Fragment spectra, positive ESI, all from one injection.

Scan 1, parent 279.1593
small [below 20%]: [192.1671,241.2861,259.1443,261.2155,263.7872,279.1610 [precursor]]
large [above 20% of base peak]: [149.0236 [C8H5O3+]]
What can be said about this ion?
C16H23O4+; most likely C16H22O4 as [M+H]+. No structure assigned. Likely class: Benzene and substituted derivatives. Observed at 0.0 min.
Candidates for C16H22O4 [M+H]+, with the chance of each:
  Dibutyl phthalate, CCCCOC(=O)c1ccccc1C(=O)OCCCC, p=0.29
  Diisobutyl phthalate, CC(C)COC(=O)c1ccccc1C(=O)OCC(C)C, p=0.07
  Octyl hydrogen phthalate, CCCCCCCCOC(=O)c1ccccc1C(=O)O, p=0.06
  not listed, p=0.58

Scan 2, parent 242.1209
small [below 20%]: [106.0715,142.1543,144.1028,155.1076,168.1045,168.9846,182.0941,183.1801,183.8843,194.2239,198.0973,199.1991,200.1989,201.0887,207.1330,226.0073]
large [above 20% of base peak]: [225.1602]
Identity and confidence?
Best ion formula, uncertain: C12H20NO2S+. This scan alone may not settle the call. Some main peaks are unassigned, so the spectrum may be mixed. Observed at 0.3 min.

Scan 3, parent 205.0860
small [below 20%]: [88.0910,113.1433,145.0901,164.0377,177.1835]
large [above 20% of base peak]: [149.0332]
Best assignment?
Best ion formula, uncertain: C12H13O3+. This scan alone may not settle the call. Some main peaks are unassigned, so the spectrum may be mixed. Observed at 0.3 min.

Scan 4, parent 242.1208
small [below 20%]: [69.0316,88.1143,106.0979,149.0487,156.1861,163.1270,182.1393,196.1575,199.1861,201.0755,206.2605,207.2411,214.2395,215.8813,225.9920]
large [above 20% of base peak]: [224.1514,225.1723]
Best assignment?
Best ion formula, uncertain: C12H20NO2S+. This scan alone may not settle the call. Some main peaks are unassigned, so the spectrum may be mixed. Observed at 1.1 min.

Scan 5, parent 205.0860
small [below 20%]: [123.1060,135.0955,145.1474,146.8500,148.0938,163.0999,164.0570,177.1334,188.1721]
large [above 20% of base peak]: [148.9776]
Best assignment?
Reads as inorganic or metal-containing ion. This scan alone may not settle the call. Observed at 1.1 min.

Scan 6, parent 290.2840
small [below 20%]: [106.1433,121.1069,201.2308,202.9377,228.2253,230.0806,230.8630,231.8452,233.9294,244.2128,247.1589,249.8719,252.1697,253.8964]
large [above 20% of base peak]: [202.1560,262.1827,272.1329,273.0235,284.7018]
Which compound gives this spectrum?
Best ion formula, uncertain: C20H36N+. This scan alone may not settle the call. Some main peaks are unassigned, so the spectrum may be mixed. Observed at 1.2 min.

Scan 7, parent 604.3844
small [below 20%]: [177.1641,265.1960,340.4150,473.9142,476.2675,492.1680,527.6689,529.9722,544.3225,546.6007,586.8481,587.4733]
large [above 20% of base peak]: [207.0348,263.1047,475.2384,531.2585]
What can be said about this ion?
Composition C34H54NO8+; not identified further. This scan alone may not settle the call. Some main peaks are unassigned, so the spectrum may be mixed. Observed at 1.6 min.

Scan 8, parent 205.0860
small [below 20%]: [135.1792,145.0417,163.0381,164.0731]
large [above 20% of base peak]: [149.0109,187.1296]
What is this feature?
Reads as inorganic or metal-containing ion. This scan alone may not settle the call. Observed at 1.7 min.

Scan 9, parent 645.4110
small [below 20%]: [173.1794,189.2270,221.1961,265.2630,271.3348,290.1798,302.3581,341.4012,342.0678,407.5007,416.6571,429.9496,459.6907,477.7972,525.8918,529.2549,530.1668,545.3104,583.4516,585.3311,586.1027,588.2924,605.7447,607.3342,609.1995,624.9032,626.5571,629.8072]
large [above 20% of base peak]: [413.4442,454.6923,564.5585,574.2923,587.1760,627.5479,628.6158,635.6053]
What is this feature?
Composition C36H57N2O8+; not identified further. Another ion of the same compound would help confirm this. Some main peaks are unassigned, so the spectrum may be mixed. Observed at 1.7 min.

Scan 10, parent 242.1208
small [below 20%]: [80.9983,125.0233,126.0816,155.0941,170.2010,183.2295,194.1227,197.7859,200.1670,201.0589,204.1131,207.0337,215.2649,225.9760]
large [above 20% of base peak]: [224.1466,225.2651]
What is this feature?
Best ion formula, uncertain: C12H20NO2S+. This scan alone may not settle the call. Some main peaks are unassigned, so the spectrum may be mixed. Observed at 1.8 min.

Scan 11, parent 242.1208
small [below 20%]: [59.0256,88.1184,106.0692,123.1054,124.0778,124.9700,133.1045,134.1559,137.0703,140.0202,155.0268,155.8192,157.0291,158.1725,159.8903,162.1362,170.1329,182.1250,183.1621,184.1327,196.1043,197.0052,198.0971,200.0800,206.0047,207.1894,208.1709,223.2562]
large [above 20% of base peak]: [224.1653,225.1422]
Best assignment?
Best ion formula, uncertain: C12H20NO2S+. This scan alone may not settle the call. Some main peaks are unassigned, so the spectrum may be mixed. Observed at 2.5 min.

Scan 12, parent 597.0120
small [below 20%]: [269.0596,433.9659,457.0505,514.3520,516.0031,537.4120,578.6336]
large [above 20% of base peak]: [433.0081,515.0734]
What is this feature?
Reads as salt cluster ion (C14H21O14Na8+). This scan alone may not settle the call. Observed at 2.7 min.

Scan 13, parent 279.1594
small [below 20%]: [95.0863,96.9086,128.9540,146.9523,165.8131,180.8794,182.0143,216.0246,268.7708]
large [above 20% of base peak]: [149.0236 [C8H5O3+]]
Best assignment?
C16H23O4+; most likely C16H22O4 as [M+H]+. No structure assigned. Likely class: Benzene and substituted derivatives. Observed at 2.7 min.
Candidates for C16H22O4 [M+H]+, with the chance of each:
  Dibutyl phthalate, CCCCOC(=O)c1ccccc1C(=O)OCCCC, p=0.30
  Diisobutyl phthalate, CC(C)COC(=O)c1ccccc1C(=O)OCC(C)C, p=0.11
  MEHP, CCCCC(CC)COC(=O)c1ccccc1C(=O)O, p=0.07
  Octyl hydrogen phthalate, CCCCCCCCOC(=O)c1ccccc1C(=O)O, p=0.05
  not listed, p=0.47

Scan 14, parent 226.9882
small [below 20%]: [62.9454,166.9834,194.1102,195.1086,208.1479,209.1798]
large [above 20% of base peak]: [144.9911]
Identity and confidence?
Reads as salt cluster ion (C4H7O5Na4+). This scan alone may not settle the call. Observed at 2.8 min.

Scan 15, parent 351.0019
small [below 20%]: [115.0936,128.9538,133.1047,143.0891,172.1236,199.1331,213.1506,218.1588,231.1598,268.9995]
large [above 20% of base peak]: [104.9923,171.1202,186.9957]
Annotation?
Reads as salt cluster ion (C8H12O8Na5+). This scan alone may not settle the call. Observed at 2.8 min.

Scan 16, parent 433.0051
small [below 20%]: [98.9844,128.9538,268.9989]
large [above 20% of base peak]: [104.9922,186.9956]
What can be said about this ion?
Reads as salt cluster ion (C10H15O10Na6+). Observed at 2.8 min.

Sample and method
Species: Homo sapiens
Instrument: LTQ Orbitrap Velos
Study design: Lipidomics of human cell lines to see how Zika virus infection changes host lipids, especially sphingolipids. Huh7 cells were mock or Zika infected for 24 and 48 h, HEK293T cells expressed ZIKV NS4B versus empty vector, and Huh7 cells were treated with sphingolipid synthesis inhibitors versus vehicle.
Dose: 30 uM
Strain: Huh7 cell line
Time: 72 h
Material: cultured cells (lipid extract)
Method: positive ion mode lipidomics, LC-MS/MS
Study: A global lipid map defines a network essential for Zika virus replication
Keywords: lipidomics, Zika virus
Repository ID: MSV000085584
